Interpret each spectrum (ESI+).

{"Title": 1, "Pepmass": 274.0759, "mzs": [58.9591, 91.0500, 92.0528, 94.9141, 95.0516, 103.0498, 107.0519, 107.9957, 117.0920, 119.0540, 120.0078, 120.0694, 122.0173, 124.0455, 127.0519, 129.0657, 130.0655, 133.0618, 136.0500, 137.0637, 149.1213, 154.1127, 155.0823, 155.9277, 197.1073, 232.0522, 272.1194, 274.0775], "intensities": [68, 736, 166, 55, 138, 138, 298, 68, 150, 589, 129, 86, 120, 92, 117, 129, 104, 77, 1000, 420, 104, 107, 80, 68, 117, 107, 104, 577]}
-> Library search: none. Formula: undetermined. Small ions: 130.0655 C9H8N+, 117.0920 C6H13O2+, 103.0498 C3H7N2O2+. Elutes at 312 s.

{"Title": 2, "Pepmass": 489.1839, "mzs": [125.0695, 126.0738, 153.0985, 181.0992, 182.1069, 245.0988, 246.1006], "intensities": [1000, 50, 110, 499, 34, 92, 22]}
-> Best ion formula, uncertain: C20H33N4O6S2+. Elutes at 224 s.

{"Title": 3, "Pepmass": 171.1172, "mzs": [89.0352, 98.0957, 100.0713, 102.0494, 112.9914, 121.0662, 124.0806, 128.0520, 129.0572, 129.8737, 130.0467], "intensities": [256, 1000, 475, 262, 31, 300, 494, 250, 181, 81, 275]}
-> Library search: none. Formula: undetermined. Elutes at 286 s.

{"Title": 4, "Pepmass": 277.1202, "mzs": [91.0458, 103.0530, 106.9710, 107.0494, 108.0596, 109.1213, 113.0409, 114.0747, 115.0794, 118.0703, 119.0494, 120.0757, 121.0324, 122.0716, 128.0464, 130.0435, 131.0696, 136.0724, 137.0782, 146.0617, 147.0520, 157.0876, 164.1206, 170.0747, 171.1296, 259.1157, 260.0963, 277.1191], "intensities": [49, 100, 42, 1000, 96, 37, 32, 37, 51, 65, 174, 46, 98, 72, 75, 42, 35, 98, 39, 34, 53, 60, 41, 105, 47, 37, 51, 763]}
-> Likely formula C14H16N2O4 ([M+H]+, ion C14H17N2O4+). Elutes at 258 s.
Peak assignments: m/z 107.0494 C7H7O+; m/z 119.0494 C8H7O+; m/z 157.0876 C8H13O3+; m/z 277.1191 precursor

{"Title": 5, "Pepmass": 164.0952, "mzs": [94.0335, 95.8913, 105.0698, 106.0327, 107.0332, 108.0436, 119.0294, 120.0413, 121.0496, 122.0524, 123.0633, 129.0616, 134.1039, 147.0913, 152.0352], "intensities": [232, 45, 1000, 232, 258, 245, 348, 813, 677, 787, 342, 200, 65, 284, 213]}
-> Best ion formula, uncertain: C7H10N5+. This spectrum alone may not be enough to confirm it. Some main peaks are unassigned, so the spectrum may be mixed. Elutes at 193 s.

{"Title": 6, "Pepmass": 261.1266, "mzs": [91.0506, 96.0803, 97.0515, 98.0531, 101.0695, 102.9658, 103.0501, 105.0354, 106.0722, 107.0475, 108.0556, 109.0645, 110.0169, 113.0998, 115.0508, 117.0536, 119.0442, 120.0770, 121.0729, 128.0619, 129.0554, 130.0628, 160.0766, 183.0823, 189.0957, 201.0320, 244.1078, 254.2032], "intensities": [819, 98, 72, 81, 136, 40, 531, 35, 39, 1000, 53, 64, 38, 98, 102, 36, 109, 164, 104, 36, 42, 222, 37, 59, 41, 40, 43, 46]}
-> Ion formula C14H17N2O3+; adduct and structure open. Elutes at 317 s.
Peak assignments: m/z 91.0506 C2H7N2O2+; m/z 96.0803 C6H10N+; m/z 103.0501 C3H7N2O2+; m/z 109.0645 C7H9O+; m/z 115.0508 C4H7N2O2+; m/z 129.0554 C6H9O3+; m/z 183.0823 C13H11O+ loss of CH6N2O2

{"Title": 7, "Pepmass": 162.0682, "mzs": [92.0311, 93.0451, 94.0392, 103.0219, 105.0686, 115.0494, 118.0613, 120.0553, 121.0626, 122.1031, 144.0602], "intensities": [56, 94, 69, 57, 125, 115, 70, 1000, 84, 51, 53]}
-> Best ion formula, uncertain: C8H8N3O+. This spectrum alone may not be enough to confirm it. Elutes at 254 s.
Peak assignments: m/z 93.0451 C5H5N2+ loss of C3H3NO; m/z 94.0392 C4H4N3+ loss of C4H4O; m/z 120.0553 C6H6N3+ loss of C2H2O

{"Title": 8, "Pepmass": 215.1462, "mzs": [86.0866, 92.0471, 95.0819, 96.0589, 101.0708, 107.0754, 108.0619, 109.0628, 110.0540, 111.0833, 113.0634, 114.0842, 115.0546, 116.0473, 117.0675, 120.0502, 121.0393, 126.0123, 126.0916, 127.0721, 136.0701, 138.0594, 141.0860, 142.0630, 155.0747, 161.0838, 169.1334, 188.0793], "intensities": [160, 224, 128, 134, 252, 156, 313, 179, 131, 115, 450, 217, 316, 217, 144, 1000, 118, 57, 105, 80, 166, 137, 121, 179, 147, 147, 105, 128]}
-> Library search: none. Formula: undetermined. Elutes at 285 s.

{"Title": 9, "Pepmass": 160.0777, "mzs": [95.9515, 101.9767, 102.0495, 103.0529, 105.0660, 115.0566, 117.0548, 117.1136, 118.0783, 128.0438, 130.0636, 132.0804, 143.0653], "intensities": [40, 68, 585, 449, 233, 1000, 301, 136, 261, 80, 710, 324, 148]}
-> Ion formula C10H10NO+; adduct and structure open. This scan alone may not settle the call. Some main peaks are unassigned, so the spectrum may be mixed. Elutes at 193 s.

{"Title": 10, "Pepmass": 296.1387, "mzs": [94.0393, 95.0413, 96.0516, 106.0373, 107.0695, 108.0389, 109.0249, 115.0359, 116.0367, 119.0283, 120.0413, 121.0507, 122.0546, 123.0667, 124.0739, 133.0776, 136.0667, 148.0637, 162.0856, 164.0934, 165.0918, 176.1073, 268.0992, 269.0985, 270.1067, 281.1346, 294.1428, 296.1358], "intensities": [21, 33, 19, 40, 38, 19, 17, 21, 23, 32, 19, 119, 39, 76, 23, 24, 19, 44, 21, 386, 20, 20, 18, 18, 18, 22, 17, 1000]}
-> [M+H]+ of C12H17N5O4; a weak lead is N6,N6-Dimethyladenosine, CN(C)c1ncnc2c1ncn2C1OC(CO)C(O)C1O or something close to it. Class: Purine nucleosides. Elutes at 278 s.
Candidates for C12H17N5O4 [M+H]+, with the chance of each: N6,N6-Dimethyladenosine, CN(C)c1ncnc2c1ncn2C1OC(CO)C(O)C1O (34%); other (66%)
Peak assignments: m/z 94.0393 C4H4N3+; m/z 133.0776 C8H9N2+; m/z 148.0637 C8H8N2O+•; m/z 164.0934 C7H10N5+; m/z 296.1358 precursor

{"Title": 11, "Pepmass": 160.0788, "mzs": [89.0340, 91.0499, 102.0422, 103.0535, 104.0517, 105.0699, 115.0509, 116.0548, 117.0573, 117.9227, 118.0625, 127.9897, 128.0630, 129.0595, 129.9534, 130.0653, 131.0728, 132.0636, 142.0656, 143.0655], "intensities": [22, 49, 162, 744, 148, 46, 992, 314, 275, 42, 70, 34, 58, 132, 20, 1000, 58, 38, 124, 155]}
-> Likely formula C10H9NO ([M+H]+, ion C10H10NO+). Elutes at 204 s.

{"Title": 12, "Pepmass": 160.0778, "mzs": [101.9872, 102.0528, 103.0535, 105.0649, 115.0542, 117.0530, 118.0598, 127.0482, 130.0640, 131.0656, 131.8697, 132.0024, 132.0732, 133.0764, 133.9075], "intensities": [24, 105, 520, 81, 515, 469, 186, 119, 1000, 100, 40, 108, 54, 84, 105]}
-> Best ion formula, uncertain: C10H10NO+. This scan alone may not settle the call. Elutes at 199 s.

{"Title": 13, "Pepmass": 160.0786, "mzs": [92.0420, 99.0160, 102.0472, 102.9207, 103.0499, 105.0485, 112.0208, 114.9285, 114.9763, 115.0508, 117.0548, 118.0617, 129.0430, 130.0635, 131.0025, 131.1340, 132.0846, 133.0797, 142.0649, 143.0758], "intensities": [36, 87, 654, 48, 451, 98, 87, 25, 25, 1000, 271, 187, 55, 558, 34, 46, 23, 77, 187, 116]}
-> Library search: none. Formula: undetermined. Elutes at 200 s.

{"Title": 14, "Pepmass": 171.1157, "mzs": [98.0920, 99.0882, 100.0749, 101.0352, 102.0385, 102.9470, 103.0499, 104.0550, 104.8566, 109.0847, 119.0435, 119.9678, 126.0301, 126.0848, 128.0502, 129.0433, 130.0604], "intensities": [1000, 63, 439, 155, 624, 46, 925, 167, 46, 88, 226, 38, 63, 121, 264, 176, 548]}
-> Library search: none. Formula: undetermined. Elutes at 290 s.

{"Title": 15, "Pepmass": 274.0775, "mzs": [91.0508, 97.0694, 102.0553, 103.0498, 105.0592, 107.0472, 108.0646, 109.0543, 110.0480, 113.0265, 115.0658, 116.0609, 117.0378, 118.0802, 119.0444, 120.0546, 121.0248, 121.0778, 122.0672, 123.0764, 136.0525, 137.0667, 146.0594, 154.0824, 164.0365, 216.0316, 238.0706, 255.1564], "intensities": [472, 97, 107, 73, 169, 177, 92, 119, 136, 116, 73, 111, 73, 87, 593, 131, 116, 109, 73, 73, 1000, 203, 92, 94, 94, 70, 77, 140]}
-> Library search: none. Formula: undetermined. Small ions: 108.0646 C3H10NO3+, 103.0498 C3H7N2O2+. Elutes at 309 s.

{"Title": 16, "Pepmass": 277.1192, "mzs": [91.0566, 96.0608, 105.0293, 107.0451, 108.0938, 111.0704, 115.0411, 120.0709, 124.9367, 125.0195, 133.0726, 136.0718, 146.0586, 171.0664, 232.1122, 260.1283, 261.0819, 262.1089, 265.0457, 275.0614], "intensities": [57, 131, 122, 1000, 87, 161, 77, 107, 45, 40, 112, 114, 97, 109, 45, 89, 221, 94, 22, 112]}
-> Likely formula C14H16N2O4 ([M+H]+, ion C14H17N2O4+). This scan alone may not settle the call. Elutes at 250 s.
Peak assignments: m/z 105.0293 C2H5N2O3+; m/z 107.0451 C2H7N2O3+; m/z 171.0664 C8H11O4+

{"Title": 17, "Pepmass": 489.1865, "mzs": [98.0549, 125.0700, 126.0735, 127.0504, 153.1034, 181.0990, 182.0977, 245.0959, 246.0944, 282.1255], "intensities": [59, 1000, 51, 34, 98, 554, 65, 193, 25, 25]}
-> Best ion formula, uncertain: C20H33N4O6S2+. Elutes at 219 s.

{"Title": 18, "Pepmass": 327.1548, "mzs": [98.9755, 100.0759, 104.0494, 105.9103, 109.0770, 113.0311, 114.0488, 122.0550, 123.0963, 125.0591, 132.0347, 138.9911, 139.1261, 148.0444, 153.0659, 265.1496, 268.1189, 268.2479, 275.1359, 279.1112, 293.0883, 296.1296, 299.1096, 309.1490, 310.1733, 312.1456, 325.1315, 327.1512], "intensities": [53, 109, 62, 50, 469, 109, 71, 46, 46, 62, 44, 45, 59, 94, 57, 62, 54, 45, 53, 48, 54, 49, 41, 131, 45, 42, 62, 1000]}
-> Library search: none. Formula: undetermined. Small ions: 109.0770 C6H9N2+, 104.0494 C7H6N+. Elutes at 236 s.

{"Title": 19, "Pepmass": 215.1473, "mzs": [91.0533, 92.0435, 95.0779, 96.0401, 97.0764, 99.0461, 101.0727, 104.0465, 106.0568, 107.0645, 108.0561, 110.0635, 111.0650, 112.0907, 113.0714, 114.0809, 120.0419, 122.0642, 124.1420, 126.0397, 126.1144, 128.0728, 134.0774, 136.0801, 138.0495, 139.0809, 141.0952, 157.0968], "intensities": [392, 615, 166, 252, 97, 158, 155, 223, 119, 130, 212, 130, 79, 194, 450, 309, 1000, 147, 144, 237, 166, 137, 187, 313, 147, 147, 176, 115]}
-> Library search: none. Formula: undetermined. Elutes at 287 s.

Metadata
Organism or sample type: Streptomyces
Instrument: GCT
Study design: Streptomyces isolates were obtained from marine sponges around an island and profiled by mass spectrometry. The runs are four different isolates without replicates or a designed comparison.
Setting: marine sponge-associated
Material: bacterial culture isolated from marine sponge
Data set: Streptomyces from around Sabang island
Accession: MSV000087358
